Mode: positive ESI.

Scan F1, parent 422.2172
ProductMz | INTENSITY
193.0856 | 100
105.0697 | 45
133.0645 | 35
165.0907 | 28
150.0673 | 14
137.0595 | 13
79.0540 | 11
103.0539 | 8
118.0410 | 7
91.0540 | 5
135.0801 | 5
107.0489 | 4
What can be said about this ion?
[M+NH4]+ of C22H28O7; a weak lead is C=CCc1cc(OC)c(OC(C)C(O)c2cc(OC)c(O)c(OC)c2)c(OC)c1 or something close to it. Collision energy 27.5.
Peak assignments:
- 193.0856 C11H13O3+
- 165.0907 C10H13O2+
- 150.0673 C9H10O2+•
- 137.0595 C8H9O2+
- 135.0801 C9H11O+
- 133.0645 C9H9O+
- 107.0489 C7H7O+
- 105.0697 C8H9+
- 103.0539 C8H7+
- 91.0540 C7H7+
- 79.0540 C6H7+
Chance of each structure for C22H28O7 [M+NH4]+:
- C=CCc1cc(OC)c(OC(C)C(O)c2cc(OC)c(O)c(OC)c2)c(OC)c1 0.31
- C=CCc1cc(OC)c(OC(C)C(O)c2cc(O)c(OC)c(OC)c2)c(OC)c1 0.08
- something else 0.61

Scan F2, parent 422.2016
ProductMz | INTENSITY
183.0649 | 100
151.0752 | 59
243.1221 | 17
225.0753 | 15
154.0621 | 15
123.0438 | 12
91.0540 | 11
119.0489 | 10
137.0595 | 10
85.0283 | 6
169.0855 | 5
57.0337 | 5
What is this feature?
Small ions: 123.0438 C7H7O2+, 91.0540 C7H7+, 85.0283 C4H5O2+. No confident formula. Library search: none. Collision energy 27.5.

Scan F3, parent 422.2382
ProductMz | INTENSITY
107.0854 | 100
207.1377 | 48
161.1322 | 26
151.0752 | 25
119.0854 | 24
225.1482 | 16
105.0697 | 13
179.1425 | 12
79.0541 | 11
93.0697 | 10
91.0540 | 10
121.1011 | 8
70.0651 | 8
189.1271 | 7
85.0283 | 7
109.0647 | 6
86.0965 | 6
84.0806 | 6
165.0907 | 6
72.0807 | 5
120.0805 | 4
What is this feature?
Tentative formulas, best first: C19H36NO9+, score 0.86. Under C19H36NO9+: fragment formulas: 225.1482 C13H21O3+, 207.1377 C13H19O2+, 189.1271 C13H17O+, 179.1425 C12H19O+, 165.0907 C10H13O2+, 161.1322 C12H17+, 151.0752 C9H11O2+, 121.1011 C9H13+, 119.0854 C9H11+, 109.0647 C7H9O+, 107.0854 C8H11+, 105.0697 C8H9+, 93.0697 C7H9+, 91.0540 C7H7+, 85.0283 C4H5O2+, 79.0541 C6H7+. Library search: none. Collision energy 27.5.

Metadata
Organism listed for the study: Manihot esculenta
Mass spectrometer: Q Exactive
Study: Reference metabolome of Manihot esculenta, several tissues, redundant spectra removed
